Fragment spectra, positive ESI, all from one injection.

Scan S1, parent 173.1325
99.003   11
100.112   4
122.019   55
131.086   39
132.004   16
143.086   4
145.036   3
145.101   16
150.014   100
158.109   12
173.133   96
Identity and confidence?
Composition C13H17+; not identified further. Some main peaks are unassigned, so the spectrum may be mixed. RT 4.3 min.

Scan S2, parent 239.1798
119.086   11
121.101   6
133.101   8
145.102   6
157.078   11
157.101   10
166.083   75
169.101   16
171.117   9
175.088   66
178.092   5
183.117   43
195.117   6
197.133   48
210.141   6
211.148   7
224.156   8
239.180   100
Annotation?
Probably not a sample metabolite as such: calcium adduct ion, CaC12H27N2+. (p = 0.56). RT 4.3 min.

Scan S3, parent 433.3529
81.070   42 C6H9+
83.086   13 C6H11+
93.070   29 C7H9+
95.086   46 C7H11+
97.101   12 C7H13+
107.086   29 C8H11+
109.101   25 C8H13+
119.085   14 C9H11+
121.101   35 C9H13+
123.117   12 C9H15+
127.111   16 C8H15O+
133.101   13 C10H13+
135.117   22 C10H15+
149.133   21 C11H17+
231.159   13 C12H23O4+
343.300   20 C24H39O+ (loss of H10O5)
361.311   100 C24H41O2+ (loss of H8O4)
379.321   73 C24H43O3+ (loss of 3 H2O)
Which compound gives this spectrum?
Likely formula C24H48O6 ([M+H]+, ion C24H49O6+). (p = 0.73). RT 4.3 min.
Chance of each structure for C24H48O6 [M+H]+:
  CCCCCCCC(O)C(O)CCC(O)C(O)CCCCCCCCCCC(=O)O (in silico), p=0.06
  Tetrasclerol F, CCCCCCCCCC(O)C(O)CCC(O)C(O)CCCCCCCCC(=O)O, p=0.04
  other, p=0.90

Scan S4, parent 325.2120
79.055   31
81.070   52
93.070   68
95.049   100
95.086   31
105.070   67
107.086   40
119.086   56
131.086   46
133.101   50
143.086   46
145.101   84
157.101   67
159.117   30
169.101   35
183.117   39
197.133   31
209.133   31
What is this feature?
Fragments with one fitting formula: 159.117 C12H15+, 145.101 C11H13+, 143.086 C11H11+, 133.101 C10H13+, 131.086 C10H11+, 119.086 C9H11+, 107.086 C8H11+, 105.070 C8H9+, 95.086 C7H11+, 95.049 C6H7O+, 93.070 C7H9+, 81.070 C6H9+, 79.055 C6H7+. No confident formula. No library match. RT 4.4 min.

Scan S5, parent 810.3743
87.044   12 C4H7O2+
91.906   3
155.070   100 C8H11O3+
173.081   11 C8H13O4+
191.091   4
241.107   16 C12H17O5+
259.119   13 C12H19O6+
327.146   5
345.156   9 C16H25O8+
431.193   5 C20H31O10+
Annotation?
Tentatively CC(O)CC(=O)OC(C)CC(=O)OC(C)CC(=O)OC(C)CC(=O)OC(C)CC(=O)OC(C)CC(=O)OC(C)CC(=O)OC(C)CC(=O)OC(C)CC(=O)O (C36H56O19, [M+NH4]+). (p = 0.62). RT 4.5 min.
Chance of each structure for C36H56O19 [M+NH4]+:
  CC(O)CC(=O)OC(C)CC(=O)OC(C)CC(=O)OC(C)CC(=O)OC(C)CC(=O)OC(C)CC(=O)OC(C)CC(=O)OC(C)CC(=O)OC(C)CC(=O)O, p=0.62
  other, p=0.38

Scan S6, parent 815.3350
136.933   5
195.063   36 C8H12NaO4+
213.074   13 C8H14NaO5+
233.970   6
281.100   47 C12H18NaO6+
299.111   13 C12H20NaO7+
367.135   29
453.175   21
468.064   7
471.184   12 C20H32NaO11+
539.211   13
557.226   9 C26H37O13+
625.245   11 C28H42NaO14+
643.252   7
711.278   8
815.329   100 precursor
Which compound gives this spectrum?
[M+Na]+ of C36H56O19, probably CC(O)CC(=O)OC(C)CC(=O)OC(C)CC(=O)OC(C)CC(=O)OC(C)CC(=O)OC(C)CC(=O)OC(C)CC(=O)OC(C)CC(=O)OC(C)CC(=O)O. Class: Carboxylic acids and derivatives. (p = 0.78). RT 4.5 min.
Chance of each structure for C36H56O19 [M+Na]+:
  CC(O)CC(=O)OC(C)CC(=O)OC(C)CC(=O)OC(C)CC(=O)OC(C)CC(=O)OC(C)CC(=O)OC(C)CC(=O)OC(C)CC(=O)OC(C)CC(=O)O, p=0.78
  other, p=0.22

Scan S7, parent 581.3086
119.085   5 C9H11+
129.885   4
133.102   6 C10H13+
157.102   4 C12H13+
165.091   4
201.073   100 C7H14NaO5+
395.115   4
403.227   26
407.082   4
421.233   8
581.309   41 precursor
Which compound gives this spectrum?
Ion formula probably C32H46NaO8+. (p = 0.51). RT 4.5 min.

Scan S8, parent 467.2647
85.029   100 C4H5O2+
103.039   3
137.060   29 C8H9O2+
141.055   41 C7H9O3+
203.179   3
231.174   6 C16H23O+
249.185   7 C16H25O2+
277.180   53 C17H25O3+
295.191   20 C17H27O4+
435.237   4 C24H35O7+ (loss of CH4O)
467.259   7 precursor
Annotation?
Ion formula probably C25H39O8+. (p = 0.60). RT 4.6 min.

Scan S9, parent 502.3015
81.070   4
85.029   76 C4H5O2+
111.044   7 C6H7O2+
135.117   4
137.060   45 C8H9O2+
141.055   43 C7H9O3+
147.117   5 C11H15+
175.112   3
203.180   8 C15H23+
221.191   3
231.174   9 C16H23O+
249.185   11 C16H25O2+
277.180   100 C17H25O3+
295.191   40 C17H27O4+
435.238   67 C24H35O7+ (loss of CH9NO2)
467.263   14 C25H39O8+ (loss of H2O + NH3)
Annotation?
Likely formula C25H40O9 ([M+NH4]+, ion C25H44NO9+). (p = 0.73). RT 4.6 min.

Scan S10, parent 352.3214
81.070   91 C6H9+
83.086   29 C6H11+
93.070   22 C7H9+
95.086   100 C7H11+
97.101   21 C7H13+
107.085   25 C8H11+
109.101   64 C8H13+
121.101   31 C9H13+
123.117   37 C9H15+
131.086   13 C10H11+
135.117   26 C10H15+
137.133   15 C10H17+
147.117   12 C11H15+
149.133   18 C11H17+
161.133   12 C12H17+
317.284   58 C22H37O+ (loss of H2O + NH3)
334.310   17 C22H40NO+ (loss of H2O)
335.295   95 C22H39O2+ (loss of NH3)
What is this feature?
Tentatively the lipid FA 22:3 (C22H38O2, [M+NH4]+). (p = 0.54). RT 4.6 min.

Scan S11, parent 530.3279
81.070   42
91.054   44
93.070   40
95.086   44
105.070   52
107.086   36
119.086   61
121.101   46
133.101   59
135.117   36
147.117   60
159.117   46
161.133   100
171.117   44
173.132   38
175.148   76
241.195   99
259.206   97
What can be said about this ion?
Fragments with one fitting formula: 173.132 C13H17+, 171.117 C13H15+, 161.133 C12H17+, 159.117 C12H15+, 147.117 C11H15+, 135.117 C10H15+, 133.101 C10H13+, 121.101 C9H13+, 119.086 C9H11+, 107.086 C8H11+, 105.070 C8H9+, 95.086 C7H11+, 93.070 C7H9+, 91.054 C7H7+, 81.070 C6H9+. Candidate ion formulas, none certain: C34H44NO4+ 0.41. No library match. RT 4.6 min.

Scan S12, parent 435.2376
85.029   100 C4H5O2+
103.039   3
111.044   3
119.086   4
137.060   26 C8H9O2+
141.055   39 C7H9O3+
145.101   4 C11H13+
147.117   4
157.101   3
203.179   3
231.174   5 C16H23O+
249.186   5 C16H25O2+
277.180   32 C17H25O3+
295.191   13 C17H27O4+
435.237   4 precursor
Annotation?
Ion formula probably C24H35O7+. This ion alone may not settle the call. (p = 0.79). RT 4.6 min.

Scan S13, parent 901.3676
195.063   51 C8H12NaO4+
213.074   12 C8H14NaO5+
249.267   4
281.100   100 C12H18NaO6+
293.058   4
299.111   12 C12H20NaO7+
367.137   47 C16H24NaO8+
385.148   10
453.176   26 C22H29O10+
471.185   10
539.211   12
557.225   5 C26H37O13+
625.242   10
643.255   8 C28H44NaO15+
729.289   7
739.514   4
813.951   4
901.369   71 precursor
What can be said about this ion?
[M+Na]+ of C40H62O21, probably CC(O)CC(=O)OC(C)CC(=O)OC(C)CC(=O)OC(C)CC(=O)OC(C)CC(=O)OC(C)CC(=O)OC(C)CC(=O)OC(C)CC(=O)OC(C)CC(=O)OC(C)CC(=O)O. (p = 0.76). RT 4.6 min.
Chance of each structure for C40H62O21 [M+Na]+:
  CC(O)CC(=O)OC(C)CC(=O)OC(C)CC(=O)OC(C)CC(=O)OC(C)CC(=O)OC(C)CC(=O)OC(C)CC(=O)OC(C)CC(=O)OC(C)CC(=O)OC(C)CC(=O)O, p=0.76
  other, p=0.24

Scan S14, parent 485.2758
81.070   7 C6H9+
85.029   60 C4H5O2+
107.085   4 C8H11+
109.101   5 C8H13+
111.044   10 C6H7O2+
133.101   5 C10H13+
135.117   7 C10H15+
137.060   67 C8H9O2+
141.055   39 C7H9O3+
161.096   5 C11H13O+
175.111   4 C12H15O+
203.179   9 C15H23+
221.190   5 C15H25O+
231.175   13 C16H23O+
249.185   15 C16H25O2+
277.180   100 C17H25O3+
295.191   38 C17H27O4+
435.238   38 C24H35O7+ (loss of CH6O2)
Best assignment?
Ion formula probably C25H41O9+. This ion alone may not settle the call. (p = 0.78). RT 4.6 min.

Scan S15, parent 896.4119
87.044   11 C4H7O2+
91.903   3
155.070   100 C8H11O3+
173.081   10 C8H13O4+
241.107   16 C12H17O5+
259.117   14 C12H19O6+
327.144   5 C16H23O7+
345.157   13 C19H23NO5+•
431.193   5 C20H31O10+
510.806   3
545.879   3
553.483   3
What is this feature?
Tentatively CC(O)CC(=O)OC(C)CC(=O)OC(C)CC(=O)OC(C)CC(=O)OC(C)CC(=O)OC(C)CC(=O)OC(C)CC(=O)OC(C)CC(=O)OC(C)CC(=O)OC(C)CC(=O)O or a related isomer (C40H62O21, [M+NH4]+). Class: Carboxylic acids and derivatives. (p = 0.52). RT 4.6 min.
Chance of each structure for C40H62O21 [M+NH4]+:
  CC(O)CC(=O)OC(C)CC(=O)OC(C)CC(=O)OC(C)CC(=O)OC(C)CC(=O)OC(C)CC(=O)OC(C)CC(=O)OC(C)CC(=O)OC(C)CC(=O)OC(C)CC(=O)O, p=0.41
  other, p=0.59

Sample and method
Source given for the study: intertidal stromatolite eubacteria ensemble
Mass spectrometer: Q Exactive
Preparation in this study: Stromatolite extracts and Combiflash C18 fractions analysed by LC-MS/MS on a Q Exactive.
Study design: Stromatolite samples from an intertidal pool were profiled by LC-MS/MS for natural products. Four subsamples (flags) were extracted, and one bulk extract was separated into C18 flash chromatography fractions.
Setting: intertidal pool
Study: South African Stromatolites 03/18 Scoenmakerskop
